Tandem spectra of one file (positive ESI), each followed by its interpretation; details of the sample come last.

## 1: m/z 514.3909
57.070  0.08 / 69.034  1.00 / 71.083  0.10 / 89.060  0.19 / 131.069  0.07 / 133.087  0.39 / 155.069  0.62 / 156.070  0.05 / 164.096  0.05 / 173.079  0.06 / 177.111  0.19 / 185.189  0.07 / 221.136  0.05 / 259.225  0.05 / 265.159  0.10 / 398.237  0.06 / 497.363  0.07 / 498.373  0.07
[M+NH4]+ of C25H52O9; best candidate, uncertain: CCCCCCCCCOCCOCCOCCOCCOCCOCCOCCOCCO. A better scan would help confirm this. tR 134 s.
Candidates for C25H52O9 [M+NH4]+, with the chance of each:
- CCCCCCCCCOCCOCCOCCOCCOCCOCCOCCOCCO: 0.62
- something else: 0.38
Peak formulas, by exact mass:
- m/z 497.363 C25H53O9+ loss of NH3
- m/z 259.225 C15H31O3+
- m/z 221.136 C10H21O5+
- m/z 185.189 C12H25O+
- m/z 177.111 C8H17O4+
- m/z 173.079 C8H13O4+
- m/z 155.069 C8H11O3+
- m/z 133.087 C6H13O3+
- m/z 131.069 C6H11O3+
- m/z 89.060 C4H9O2+
- m/z 69.034 C4H5O+
- m/z 57.070 C4H9+

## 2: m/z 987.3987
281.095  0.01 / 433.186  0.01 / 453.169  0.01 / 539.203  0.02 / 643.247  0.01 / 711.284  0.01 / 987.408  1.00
C44H68NaO23+; most likely C44H68O23 as [M+Na]+. No structure assigned. Class: Carboxylic acids and derivatives. A better scan would help confirm this. tR 136 s.
Candidates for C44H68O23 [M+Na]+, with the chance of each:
- CC(O)CC(=O)OC(C)CC(=O)OC(C)CC(=O)OC(C)CC(=O)OC(C)CC(=O)OC(C)CC(=O)OC(C)CC(=O)OC(C)CC(=O)OC(C)CC(=O)OC(C)CC(=O)OC(C)CC(=O)O (in silico): 0.18
- something else: 0.82
Peak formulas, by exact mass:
- m/z 987.408 C44H68NaO23+ (precursor)
- m/z 643.247 C26H43O18+

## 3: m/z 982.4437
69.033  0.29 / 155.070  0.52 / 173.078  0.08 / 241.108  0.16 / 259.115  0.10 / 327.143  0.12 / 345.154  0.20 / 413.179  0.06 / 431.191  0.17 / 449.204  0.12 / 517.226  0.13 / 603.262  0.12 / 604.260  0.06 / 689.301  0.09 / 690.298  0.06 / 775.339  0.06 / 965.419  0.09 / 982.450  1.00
Best ion formula, uncertain: C44H72NO23+. A better scan would help confirm this. tR 136 s.
Peak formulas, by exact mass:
- m/z 982.450 C44H72NO23+ (precursor)
- m/z 965.419 C44H69O23+ loss of NH3
- m/z 604.260 C27H42NO14+
- m/z 603.262 C28H43O14+
- m/z 517.226 C24H37O12+
- m/z 431.191 C20H31O10+
- m/z 413.179 C20H29O9+
- m/z 345.154 C16H25O8+
- m/z 327.143 C16H23O7+
- m/z 259.115 C12H19O6+
- m/z 241.108 C12H17O5+
- m/z 155.070 C8H11O3+
- m/z 69.033 C4H5O+

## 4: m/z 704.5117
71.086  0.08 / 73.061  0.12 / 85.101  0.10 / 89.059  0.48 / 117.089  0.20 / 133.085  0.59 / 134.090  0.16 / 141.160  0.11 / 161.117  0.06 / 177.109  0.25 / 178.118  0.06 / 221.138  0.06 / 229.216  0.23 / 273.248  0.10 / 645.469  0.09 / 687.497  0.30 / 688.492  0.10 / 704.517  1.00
C34H74NO13+; most likely C34H70O13 as [M+NH4]+. No structure assigned. A better scan would help confirm this. tR 139 s.
Candidates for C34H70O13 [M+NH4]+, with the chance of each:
- CCCCCCCCCCOCCOCCOCCOCCOCCOCCOCCOCCOCCOCCOCCOCCO: 0.25
- something else: 0.75
Peak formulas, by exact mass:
- m/z 704.517 C34H74NO13+ (precursor)
- m/z 229.216 C14H29O2+
- m/z 221.138 C10H21O5+
- m/z 161.117 C8H17O3+
- m/z 133.085 C6H13O3+
- m/z 89.059 C4H9O2+
- m/z 85.101 C6H13+
- m/z 71.086 C5H11+

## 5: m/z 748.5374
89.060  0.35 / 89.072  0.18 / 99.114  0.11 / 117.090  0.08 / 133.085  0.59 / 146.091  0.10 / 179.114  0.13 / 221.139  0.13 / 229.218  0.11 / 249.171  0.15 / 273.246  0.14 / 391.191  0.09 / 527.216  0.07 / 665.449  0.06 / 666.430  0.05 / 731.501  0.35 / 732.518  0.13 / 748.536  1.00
Best ion formula, uncertain: C36H78NO14+. A better scan would help confirm this. tR 139 s.
Peak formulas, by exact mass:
- m/z 748.536 C36H78NO14+ (precursor)
- m/z 229.218 C14H29O2+
- m/z 221.139 C10H21O5+
- m/z 133.085 C6H13O3+
- m/z 117.090 C6H13O2+
- m/z 89.060 C4H9O2+

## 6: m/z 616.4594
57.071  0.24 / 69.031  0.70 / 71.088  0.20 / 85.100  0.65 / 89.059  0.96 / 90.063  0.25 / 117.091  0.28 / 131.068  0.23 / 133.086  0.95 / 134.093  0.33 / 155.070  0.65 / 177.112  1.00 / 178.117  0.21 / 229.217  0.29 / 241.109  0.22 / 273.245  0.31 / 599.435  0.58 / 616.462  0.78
Best ion formula, uncertain: C30H66NO11+. Class: Organooxygen compounds. tR 140 s.
Peak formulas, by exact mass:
- m/z 616.462 C30H66NO11+ (precursor)
- m/z 599.435 C30H63O11+ loss of NH3
- m/z 229.217 C14H29O2+
- m/z 177.112 C8H17O4+
- m/z 155.070 C8H11O3+
- m/z 133.086 C6H13O3+
- m/z 117.091 C6H13O2+
- m/z 89.059 C4H9O2+
- m/z 85.100 C6H13+
- m/z 57.071 C4H9+

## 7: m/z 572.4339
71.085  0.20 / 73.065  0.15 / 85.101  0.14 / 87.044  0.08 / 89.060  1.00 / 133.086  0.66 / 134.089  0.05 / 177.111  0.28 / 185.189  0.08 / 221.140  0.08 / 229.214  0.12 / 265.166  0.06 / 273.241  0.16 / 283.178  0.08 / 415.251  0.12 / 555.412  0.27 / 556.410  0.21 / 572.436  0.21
Tentatively CCCCCCCCCCOCCOCCOCCOCCOCCOCCOCCOCCOCCO or a related isomer (C28H58O10, [M+NH4]+). Class: Organooxygen compounds. tR 140 s.
Candidates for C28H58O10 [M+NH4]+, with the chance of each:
- CCCCCCCCCCOCCOCCOCCOCCOCCOCCOCCOCCOCCO: 0.50
- CC(C)CCCCCCCOCCOCCOCCOCCOCCOCCOCCOCCOCCO: 0.04
- something else: 0.46
Peak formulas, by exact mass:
- m/z 572.436 C28H62NO10+ (precursor)
- m/z 555.412 C28H59O10+ loss of NH3
- m/z 415.251 C18H39O10+
- m/z 273.241 C16H33O3+
- m/z 229.214 C14H29O2+
- m/z 185.189 C12H25O+
- m/z 177.111 C8H17O4+
- m/z 133.086 C6H13O3+
- m/z 89.060 C4H9O2+
- m/z 87.044 C4H7O2+
- m/z 85.101 C6H13+
- m/z 73.065 C4H9O+
- m/z 71.085 C5H11+

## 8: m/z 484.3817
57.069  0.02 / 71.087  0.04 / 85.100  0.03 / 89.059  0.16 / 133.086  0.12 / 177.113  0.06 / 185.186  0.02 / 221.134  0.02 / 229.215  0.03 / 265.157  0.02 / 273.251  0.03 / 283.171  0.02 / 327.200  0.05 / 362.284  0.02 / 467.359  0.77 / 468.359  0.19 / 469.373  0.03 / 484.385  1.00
Tentatively CCCCCCCCCCOCCOCCOCCOCCOCCOCCOCCO or a related isomer (C24H50O8, [M+NH4]+). Class: Organooxygen compounds. tR 142 s.
Candidates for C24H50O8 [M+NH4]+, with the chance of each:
- CCCCCCCCCCOCCOCCOCCOCCOCCOCCOCCO: 0.57
- CC(C)CCCCCCCOCCOCCOCCOCCOCCOCCOCCO: 0.06
- something else: 0.37
Peak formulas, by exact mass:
- m/z 484.385 C24H54NO8+ (precursor)
- m/z 467.359 C24H51O8+ loss of NH3
- m/z 327.200 C14H31O8+
- m/z 177.113 C8H17O4+
- m/z 133.086 C6H13O3+
- m/z 89.059 C4H9O2+
- m/z 71.087 C5H11+

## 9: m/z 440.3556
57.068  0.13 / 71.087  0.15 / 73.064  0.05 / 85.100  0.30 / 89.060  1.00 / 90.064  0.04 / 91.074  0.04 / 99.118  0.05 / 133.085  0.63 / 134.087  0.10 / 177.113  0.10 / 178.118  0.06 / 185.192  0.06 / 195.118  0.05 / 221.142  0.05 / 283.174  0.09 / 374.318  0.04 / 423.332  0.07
Tentatively CCCCCCCCCCOCCOCCOCCOCCOCCOCCO or a related isomer (C22H46O7, [M+NH4]+). tR 143 s.
Candidates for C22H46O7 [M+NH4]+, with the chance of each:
- CCCCCCCCCCOCCOCCOCCOCCOCCOCCO: 0.62
- CC(C)CCCCCCCOCCOCCOCCOCCOCCOCCO: 0.06
- something else: 0.32
Peak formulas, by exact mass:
- m/z 423.332 C22H47O7+ loss of NH3
- m/z 283.174 C12H27O7+
- m/z 177.113 C8H17O4+
- m/z 133.085 C6H13O3+
- m/z 99.118 C7H15+
- m/z 91.074 C4H11O2+
- m/z 89.060 C4H9O2+
- m/z 85.100 C6H13+
- m/z 73.064 C4H9O+
- m/z 71.087 C5H11+
- m/z 57.068 C4H9+

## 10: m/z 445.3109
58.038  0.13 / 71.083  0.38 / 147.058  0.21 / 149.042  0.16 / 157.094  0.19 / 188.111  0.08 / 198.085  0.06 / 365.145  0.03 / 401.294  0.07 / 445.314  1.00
Composition C22H46NaO7+; not identified further. Another ion of the same compound would help confirm this. tR 143 s.

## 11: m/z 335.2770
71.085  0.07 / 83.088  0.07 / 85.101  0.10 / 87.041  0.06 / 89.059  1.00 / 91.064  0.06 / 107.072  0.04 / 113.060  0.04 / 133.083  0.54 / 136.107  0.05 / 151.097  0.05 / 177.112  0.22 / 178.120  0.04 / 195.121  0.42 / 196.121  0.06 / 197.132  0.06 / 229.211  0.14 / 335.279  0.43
Tentatively 2-[2-[2-(2-decoxyethoxy)ethoxy]ethoxy]ethanol, CCCCCCCCCCOCCOCCOCCOCCO or a related isomer (C18H38O5, [M+H]+). Class: Organooxygen compounds. tR 144 s.
Candidates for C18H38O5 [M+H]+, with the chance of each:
- 2-[2-[2-(2-decoxyethoxy)ethoxy]ethoxy]ethanol, CCCCCCCCCCOCCOCCOCCOCCO: 0.54
- 2-[2-[2-[2-(3-methylnonoxy)ethoxy]ethoxy]ethoxy]ethanol, CCCCCCC(C)CCOCCOCCOCCOCCO: 0.06
- 2-[2-[2-[2-(2-methylnonoxy)ethoxy]ethoxy]ethoxy]ethanol, CCCCCCCC(C)COCCOCCOCCOCCO: 0.03
- something else: 0.37
Peak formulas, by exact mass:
- m/z 335.279 C18H39O5+ (precursor)
- m/z 195.121 C8H19O5+
- m/z 151.097 C6H15O4+
- m/z 85.101 C6H13+
- m/z 71.085 C5H11+

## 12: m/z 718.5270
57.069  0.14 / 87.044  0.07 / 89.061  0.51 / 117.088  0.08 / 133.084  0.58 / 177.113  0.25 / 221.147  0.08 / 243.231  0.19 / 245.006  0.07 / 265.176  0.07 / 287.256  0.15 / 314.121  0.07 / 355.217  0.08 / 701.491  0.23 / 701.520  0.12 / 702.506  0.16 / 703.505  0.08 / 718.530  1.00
Tentatively CCCCCCCCCCCOCCOCCOCCOCCOCCOCCOCCOCCOCCOCCOCCOCCO or a related isomer (C35H72O13, [M+NH4]+). A better scan would help confirm this. tR 146 s.
Candidates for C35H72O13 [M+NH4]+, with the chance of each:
- CCCCCCCCCCCOCCOCCOCCOCCOCCOCCOCCOCCOCCOCCOCCOCCO: 0.60
- something else: 0.40
Peak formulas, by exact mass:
- m/z 718.530 C35H76NO13+ (precursor)
- m/z 314.121 C14H20NO7+
- m/z 287.256 C17H35O3+
- m/z 243.231 C15H31O2+
- m/z 177.113 C8H17O4+
- m/z 133.084 C6H13O3+
- m/z 89.061 C4H9O2+
- m/z 87.044 C4H7O2+
- m/z 57.069 C4H9+

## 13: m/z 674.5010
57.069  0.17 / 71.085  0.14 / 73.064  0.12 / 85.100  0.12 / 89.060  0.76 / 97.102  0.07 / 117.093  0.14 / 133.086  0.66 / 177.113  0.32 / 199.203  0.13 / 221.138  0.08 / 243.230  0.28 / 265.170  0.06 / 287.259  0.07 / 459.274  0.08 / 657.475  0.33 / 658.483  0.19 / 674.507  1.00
Tentatively CCCCCCCCCCCOCCOCCOCCOCCOCCOCCOCCOCCOCCOCCOCCO or a related isomer (C33H68O12, [M+NH4]+). tR 146 s.
Candidates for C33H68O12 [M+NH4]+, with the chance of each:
- CCCCCCCCCCCOCCOCCOCCOCCOCCOCCOCCOCCOCCOCCOCCO: 0.57
- something else: 0.43
Peak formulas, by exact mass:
- m/z 674.507 C33H72NO12+ (precursor)
- m/z 657.475 C33H69O12+ loss of NH3
- m/z 459.274 C20H43O11+
- m/z 243.230 C15H31O2+
- m/z 221.138 C10H21O5+
- m/z 199.203 C13H27O+
- m/z 177.113 C8H17O4+
- m/z 133.086 C6H13O3+
- m/z 97.102 C7H13+
- m/z 89.060 C4H9O2+
- m/z 85.100 C6H13+
- m/z 73.064 C4H9O+
- m/z 71.085 C5H11+
- m/z 57.069 C4H9+

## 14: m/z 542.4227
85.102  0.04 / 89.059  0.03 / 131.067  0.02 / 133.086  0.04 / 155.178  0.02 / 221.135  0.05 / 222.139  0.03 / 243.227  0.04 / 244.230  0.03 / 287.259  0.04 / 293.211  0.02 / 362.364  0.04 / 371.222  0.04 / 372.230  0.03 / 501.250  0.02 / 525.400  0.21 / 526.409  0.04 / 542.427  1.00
Tentatively CCCCCCCCCCCOCCOCCOCCOCCOCCOCCOCCOCCO or a related isomer (C27H56O9, [M+NH4]+). Class: Organooxygen compounds. tR 148 s.
Candidates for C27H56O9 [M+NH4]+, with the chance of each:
- CCCCCCCCCCCOCCOCCOCCOCCOCCOCCOCCOCCO: 0.44
- CC(C)CCCCCCCCOCCOCCOCCOCCOCCOCCOCCOCCO (in silico): 0.03
- something else: 0.53
Peak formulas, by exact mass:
- m/z 542.427 C27H60NO9+ (precursor)
- m/z 525.400 C27H57O9+ loss of NH3
- m/z 293.211 C18H29O3+
- m/z 221.135 C10H21O5+
- m/z 155.178 C11H23+
- m/z 133.086 C6H13O3+
- m/z 89.059 C4H9O2+
- m/z 85.102 C6H13+

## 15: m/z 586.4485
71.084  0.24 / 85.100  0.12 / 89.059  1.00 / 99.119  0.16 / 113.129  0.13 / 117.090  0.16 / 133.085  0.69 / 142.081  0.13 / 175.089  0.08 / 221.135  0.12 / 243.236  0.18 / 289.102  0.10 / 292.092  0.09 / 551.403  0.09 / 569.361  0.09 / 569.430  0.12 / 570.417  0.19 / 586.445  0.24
C29H64NO10+; most likely C29H60O10 as [M+NH4]+. No structure assigned. Class: Organooxygen compounds. tR 148 s.
Candidates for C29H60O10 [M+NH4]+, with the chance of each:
- CCCCCCCCCCCOCCOCCOCCOCCOCCOCCOCCOCCOCCO: 0.44
- CCCCCCOCCOCCOCCOCCOCCOCCOCCOCCOCCOCCCCC: 0.11
- CCCCCCCCCCCCCOCOCOCCOCCOCCOCCOCCOCCOCCO: 0.03
- something else: 0.42
Peak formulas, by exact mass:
- m/z 586.445 C29H64NO10+ (precursor)
- m/z 570.417 C28H60NO10+ loss of CH4
- m/z 569.430 C29H61O10+ loss of NH3
- m/z 133.085 C6H13O3+
- m/z 117.090 C6H13O2+
- m/z 89.059 C4H9O2+
- m/z 85.100 C6H13+
- m/z 71.084 C5H11+

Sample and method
Sample origin: Antarctic bacteria
Mass spectrometer: Agilent QTOF
Preparation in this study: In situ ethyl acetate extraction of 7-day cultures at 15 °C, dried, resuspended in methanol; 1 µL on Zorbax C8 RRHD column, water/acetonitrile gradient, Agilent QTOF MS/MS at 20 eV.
Treatment: sodium nitroprusside (SNP)
Medium: ISP2
Project: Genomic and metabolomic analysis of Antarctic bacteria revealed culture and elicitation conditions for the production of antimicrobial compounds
